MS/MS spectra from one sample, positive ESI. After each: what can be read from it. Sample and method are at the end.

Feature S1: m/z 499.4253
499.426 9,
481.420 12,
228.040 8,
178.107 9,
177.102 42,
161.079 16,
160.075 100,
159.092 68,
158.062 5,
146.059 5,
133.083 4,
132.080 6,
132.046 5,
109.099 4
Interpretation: [M+H]+ of C32H54N2O2; probably N-behenoyl-5-hydroxytryptamide, CCCCCCCCCCCCCCCCCCCCCC(=O)NCCc1c[nH]c2ccc(O)cc12 or a near isomer. Class: Indoles and derivatives. Estimated probability 0.75. Observed at 642 s.
Annotated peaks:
132.080 C9H10N+
159.092 C10H11N2+
160.075 C10H10NO+
177.102 C10H13N2O+
499.426 precursor
Possible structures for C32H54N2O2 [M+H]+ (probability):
N-behenoyl-5-hydroxytryptamide, CCCCCCCCCCCCCCCCCCCCCC(=O)NCCc1c[nH]c2ccc(O)cc12: 75%
none of these: 25%

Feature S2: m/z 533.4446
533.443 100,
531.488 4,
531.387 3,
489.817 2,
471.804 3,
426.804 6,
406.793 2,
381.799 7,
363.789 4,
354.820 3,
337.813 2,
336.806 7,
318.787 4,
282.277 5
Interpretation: The ion is C34H58N2NaO+. This ion alone may not settle the call. Observed at 676 s.

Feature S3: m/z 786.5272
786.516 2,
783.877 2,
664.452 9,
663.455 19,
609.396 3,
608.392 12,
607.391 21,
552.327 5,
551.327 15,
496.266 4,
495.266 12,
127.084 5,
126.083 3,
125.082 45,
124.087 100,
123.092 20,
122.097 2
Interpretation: Small ions: 125.082 C5H9N4+, 124.087 C6H10N3+, 123.092 C7H11N2+. Observed at 711 s.

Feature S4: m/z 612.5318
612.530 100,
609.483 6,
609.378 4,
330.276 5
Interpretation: Tentative composition C38H71NNaO3+. This ion alone may not settle the call. Observed at 756 s.

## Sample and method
Source given for the study: food metagenome
Instrument: maXis
Run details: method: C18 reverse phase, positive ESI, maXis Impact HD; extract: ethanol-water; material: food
Title: GFOP - Food - Plate1-26;28
